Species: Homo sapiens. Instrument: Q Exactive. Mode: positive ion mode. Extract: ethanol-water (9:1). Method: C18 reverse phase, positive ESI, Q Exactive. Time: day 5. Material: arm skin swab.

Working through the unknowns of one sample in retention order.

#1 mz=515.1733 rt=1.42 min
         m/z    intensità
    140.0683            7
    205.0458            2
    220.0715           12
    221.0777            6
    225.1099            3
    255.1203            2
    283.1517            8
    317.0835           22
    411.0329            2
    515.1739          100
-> Ion formula probably C21H32NaO13+. Estimated probability 0.68.
Fragment ions: m/z 220.0715 C10H13NaO4+• | m/z 221.0777 C10H14NaO4+ | m/z 225.1099 C10H18NaO4+ | m/z 255.1203 C11H20NaO5+ | m/z 283.1517 C13H24NaO5+ | m/z 317.0835 C11H18NaO9+ | m/z 515.1739 C21H32NaO13+ (precursor)

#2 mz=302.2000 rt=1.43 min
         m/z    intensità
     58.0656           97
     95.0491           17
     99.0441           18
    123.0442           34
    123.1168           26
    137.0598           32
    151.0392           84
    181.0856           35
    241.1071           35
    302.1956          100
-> Low-mass fragments fit 123.1168 C9H15+, 58.0656 C3H8N+. No confident formula. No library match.

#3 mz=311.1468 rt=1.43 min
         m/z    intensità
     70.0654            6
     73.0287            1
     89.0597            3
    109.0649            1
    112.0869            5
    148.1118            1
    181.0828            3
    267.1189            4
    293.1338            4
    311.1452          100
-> Low-mass fragments fit 148.1118 C10H14N+, 89.0597 C4H9O2+, 73.0287 C3H5O2+, 70.0654 C4H8N+. Possible markers: 89.0597 (polyethylene glycol unit), 70.0654 (proline immonium). No confident formula. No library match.

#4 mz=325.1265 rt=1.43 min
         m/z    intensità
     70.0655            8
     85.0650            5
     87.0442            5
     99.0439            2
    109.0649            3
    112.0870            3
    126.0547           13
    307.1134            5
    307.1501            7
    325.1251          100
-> Low-mass fragments fit 87.0442 C4H7O2+, 85.0650 C5H9O+, 70.0655 C4H8N+. Possible markers: 70.0655 (proline immonium). No confident formula. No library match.

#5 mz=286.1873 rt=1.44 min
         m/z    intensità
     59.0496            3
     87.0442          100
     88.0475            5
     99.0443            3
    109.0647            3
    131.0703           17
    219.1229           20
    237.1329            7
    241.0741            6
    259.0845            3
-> Ion formula probably C11H28NO7+. A better scan would help confirm this. Estimated probability 0.55.
Fragment ions: m/z 87.0442 C4H7O2+ | m/z 131.0703 C6H11O3+ | m/z 219.1229 C10H19O5+ (CH9NO2 lost) | m/z 237.1329 C10H21O6+ (CH7NO lost)

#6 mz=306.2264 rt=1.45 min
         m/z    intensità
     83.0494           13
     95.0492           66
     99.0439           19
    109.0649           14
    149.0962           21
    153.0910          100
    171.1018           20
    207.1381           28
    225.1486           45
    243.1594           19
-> Ion formula probably C15H32NO5+. Estimated probability 0.69.
Fragment ions: m/z 83.0494 C5H7O+ | m/z 95.0492 C6H7O+ | m/z 99.0439 C5H7O2+ | m/z 109.0649 C7H9O+ | m/z 149.0962 C10H13O+ | m/z 153.0910 C9H13O2+ | m/z 207.1381 C13H19O2+ (C2H13NO3 lost) | m/z 225.1486 C13H21O3+ (C2H11NO2 lost) | m/z 243.1594 C13H23O4+ (C2H9NO lost)

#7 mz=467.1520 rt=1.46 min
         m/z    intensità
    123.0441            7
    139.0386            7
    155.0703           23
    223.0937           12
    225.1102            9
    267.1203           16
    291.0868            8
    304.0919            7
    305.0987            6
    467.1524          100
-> Ion formula probably C20H28NaO11+. A better scan would help confirm this. Estimated probability 0.83.
Chance of each structure for C20H28O11 [M+Na]+: C=CC1C(OC2OC(CO)C(O)C(O)C2O)OC=C(C(=O)OC)C1C=CCC(=O)OC (0.10) | none of these (0.90)
Fragment ions: m/z 123.0441 C7H7O2+ | m/z 139.0386 C7H7O3+ | m/z 155.0703 C8H11O3+ | m/z 223.0937 C10H16NaO4+ | m/z 225.1102 C10H18NaO4+ | m/z 267.1203 C12H20NaO5+ | m/z 291.0868 C15H15O6+ | m/z 304.0919 C14H17NaO6+• | m/z 305.0987 C14H18NaO6+ | m/z 467.1524 C20H28NaO11+ (precursor)

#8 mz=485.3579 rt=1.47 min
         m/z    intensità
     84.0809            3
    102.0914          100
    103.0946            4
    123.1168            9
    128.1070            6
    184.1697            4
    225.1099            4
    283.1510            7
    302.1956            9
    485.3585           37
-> Likely CC1(C)CC(OC(=O)CCC(=O)OC2CC(C)(C)N(CCO)C(C)(C)C2)CC(C)(C)N1CCO (C26H48N2O6, [M+H]+). Class: Piperidines. Estimated probability 0.72.
Chance of each structure for C26H48N2O6 [M+H]+: CC1(C)CC(OC(=O)CCC(=O)OC2CC(C)(C)N(CCO)C(C)(C)C2)CC(C)(C)N1CCO (0.72) | CCON1C(C)(C)CC(OC(=O)CCC(=O)OC2CC(C)(C)N(OCC)C(C)(C)C2)CC1(C)C (0.04) | none of these (0.24)
Fragment ions: m/z 102.0914 C5H12NO+ | m/z 123.1168 C9H15+ | m/z 128.1070 C7H14NO+ | m/z 184.1697 C11H22NO+ | m/z 302.1956 C15H28NO5+ | m/z 485.3585 C26H49N2O6+ (precursor)
